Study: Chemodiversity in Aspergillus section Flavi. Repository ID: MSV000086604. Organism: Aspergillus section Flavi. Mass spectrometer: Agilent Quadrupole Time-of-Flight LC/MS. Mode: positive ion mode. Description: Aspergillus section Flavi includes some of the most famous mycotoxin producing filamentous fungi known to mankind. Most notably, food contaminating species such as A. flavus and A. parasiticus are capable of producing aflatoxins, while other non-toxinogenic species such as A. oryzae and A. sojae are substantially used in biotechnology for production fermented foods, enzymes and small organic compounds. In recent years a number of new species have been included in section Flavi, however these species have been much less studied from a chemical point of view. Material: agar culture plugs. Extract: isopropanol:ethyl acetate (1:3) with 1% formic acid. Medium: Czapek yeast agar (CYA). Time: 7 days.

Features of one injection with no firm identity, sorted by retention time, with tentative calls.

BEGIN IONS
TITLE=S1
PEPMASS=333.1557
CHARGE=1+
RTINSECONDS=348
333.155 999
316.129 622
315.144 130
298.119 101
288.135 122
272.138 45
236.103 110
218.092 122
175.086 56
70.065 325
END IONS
Likely formula C16H20N4O4 ([M+H]+, ion C16H21N4O4+).
Annotated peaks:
333.155 precursor
316.129 C16H18N3O4+ (loss of NH3)
315.144 C16H19N4O3+ (loss of H2O)
288.135 C15H18N3O3+ (loss of CH3NO)
272.138 C15H18N3O2+ (loss of CH3NO2)
218.092 C11H12N3O2+
175.086 C10H11N2O+
70.065 C4H8N+

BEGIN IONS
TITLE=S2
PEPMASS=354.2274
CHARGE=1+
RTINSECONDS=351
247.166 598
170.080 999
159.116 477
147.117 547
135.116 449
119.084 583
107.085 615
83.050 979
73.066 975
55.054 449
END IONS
Ion formula probably C19H32NO5+.
Annotated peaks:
170.080 C8H12NO3+
159.116 C12H15+
147.117 C11H15+
135.116 C10H15+
119.084 C9H11+
107.085 C8H11+
83.050 C5H7O+
55.054 C4H7+

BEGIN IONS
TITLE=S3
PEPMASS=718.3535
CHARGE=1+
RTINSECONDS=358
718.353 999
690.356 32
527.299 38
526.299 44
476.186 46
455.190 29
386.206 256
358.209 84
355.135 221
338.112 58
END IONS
Losses from the precursor: CO to 690.356. Ranked ion formulas (unconfirmed): C36H52N3O12+, score 0.11.

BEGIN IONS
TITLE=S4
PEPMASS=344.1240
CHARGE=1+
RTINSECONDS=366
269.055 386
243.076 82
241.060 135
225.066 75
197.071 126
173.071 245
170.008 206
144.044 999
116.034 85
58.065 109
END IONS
Ranked ion formulas (unconfirmed): C17H18N3O5+, score 0.79. If right, neutral C17H17N3O5, [M+H]+. Under C17H18N3O5+: fragment formulas: 269.055 C14H9N2O4+, 243.076 C13H11N2O3+, 241.060 C13H9N2O3+, 225.066 C13H9N2O2+, 197.071 C12H9N2O+, 173.071 C10H9N2O+, 170.008 C6H4NO5+, 144.044 C9H6NO+, 116.034 C4H6NO3+, 58.065 C3H8N+.

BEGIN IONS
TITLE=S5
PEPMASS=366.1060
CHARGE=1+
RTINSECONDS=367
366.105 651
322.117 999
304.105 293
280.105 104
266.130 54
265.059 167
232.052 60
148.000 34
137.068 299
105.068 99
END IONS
Losses from the precursor: CO2 to 322.117, C3H2O3 to 280.105. Ranked ion formulas (unconfirmed): C15H22NNaO6P+, score 0.28; C17H17N3NaO5+, score 0.10.

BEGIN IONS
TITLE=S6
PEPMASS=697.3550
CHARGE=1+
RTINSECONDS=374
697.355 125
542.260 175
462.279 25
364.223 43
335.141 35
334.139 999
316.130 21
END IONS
No confident match or formula.

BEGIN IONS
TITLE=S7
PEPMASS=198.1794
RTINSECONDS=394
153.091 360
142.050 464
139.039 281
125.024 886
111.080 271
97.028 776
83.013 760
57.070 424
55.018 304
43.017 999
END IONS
Unassigned.

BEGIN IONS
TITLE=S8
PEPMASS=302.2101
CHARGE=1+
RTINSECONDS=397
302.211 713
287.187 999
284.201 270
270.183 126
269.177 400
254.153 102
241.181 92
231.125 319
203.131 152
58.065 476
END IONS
Losses from the precursor: CH4O to 270.183. Ranked ion formulas (unconfirmed): C19H28NO2+, score 0.88. If right, neutral C19H27NO2, [M+H]+. Under C19H28NO2+: fragments: 284.201 C19H26NO+, 270.183 C18H24NO+, 254.153 C17H20NO+, 58.065 C3H8N+.

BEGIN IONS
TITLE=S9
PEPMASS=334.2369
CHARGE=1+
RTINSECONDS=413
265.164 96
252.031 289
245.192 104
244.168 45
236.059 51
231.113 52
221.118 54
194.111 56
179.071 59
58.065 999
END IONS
Ion formula probably C20H32NO3+.
Annotated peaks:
244.168 C16H22NO+ (loss of C4H10O2)
179.071 C10H11O3+
58.065 C3H8N+

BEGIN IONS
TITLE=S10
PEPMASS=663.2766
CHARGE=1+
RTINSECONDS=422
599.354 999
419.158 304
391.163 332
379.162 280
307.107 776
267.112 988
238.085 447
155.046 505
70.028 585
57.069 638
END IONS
Low-mass fragments fit 70.028 C3H4NO+, 57.069 C4H9+.

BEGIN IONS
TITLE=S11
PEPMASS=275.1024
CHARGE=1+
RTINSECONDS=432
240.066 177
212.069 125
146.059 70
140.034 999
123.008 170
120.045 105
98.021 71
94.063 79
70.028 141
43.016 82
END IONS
Likely formula C14H14N2O4 ([M+H]+, ion C14H15N2O4+). This scan alone may not settle the call.
Annotated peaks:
212.069 C13H10NO2+ (loss of CH5NO2)
146.059 C9H8NO+
140.034 C6H6NO3+
120.045 C7H6NO+
70.028 C3H4NO+

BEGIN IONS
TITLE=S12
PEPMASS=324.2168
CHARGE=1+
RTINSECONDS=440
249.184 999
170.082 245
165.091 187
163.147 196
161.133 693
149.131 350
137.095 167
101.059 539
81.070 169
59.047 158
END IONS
Ion formula probably C18H30NO4+.
Annotated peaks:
249.184 C16H25O2+ (loss of C2H5NO2)
165.091 C10H13O2+
163.147 C12H19+
161.133 C12H17+
149.131 C11H17+
137.095 C9H13O+
101.059 C5H9O2+
81.070 C6H9+

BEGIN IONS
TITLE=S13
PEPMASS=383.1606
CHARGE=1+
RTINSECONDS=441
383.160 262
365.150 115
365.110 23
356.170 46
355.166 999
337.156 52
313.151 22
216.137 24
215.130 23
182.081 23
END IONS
Likely formula C21H22N2O5 ([M+H]+, ion C21H23N2O5+). This scan alone may not settle the call.
Annotated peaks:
383.160 precursor
365.150 C21H21N2O4+ (loss of H2O)
355.166 C20H23N2O4+ (loss of CO)
Structure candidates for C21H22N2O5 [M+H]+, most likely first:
0.29 3-hydroxysperadine A, CC(O)=C1C(=O)C2C3C(Cc4cccc5c4C3(O)C(=O)N5C)C(C)(C)N2C1=O
0.71 something else

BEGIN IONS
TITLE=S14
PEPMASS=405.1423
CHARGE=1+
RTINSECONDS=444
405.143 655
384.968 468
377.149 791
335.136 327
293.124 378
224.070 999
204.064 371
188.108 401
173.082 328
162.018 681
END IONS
Ion formula probably C21H22N2NaO5+.
Annotated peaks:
405.143 precursor
335.136 C18H20N2NaO3+ (loss of C3H2O2)
293.124 C16H18N2NaO2+
224.070 C14H10NO2+
204.064 C11H10NO3+

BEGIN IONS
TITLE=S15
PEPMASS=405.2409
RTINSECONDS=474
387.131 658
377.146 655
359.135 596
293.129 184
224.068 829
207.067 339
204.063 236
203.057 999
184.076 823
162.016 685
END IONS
No annotation.
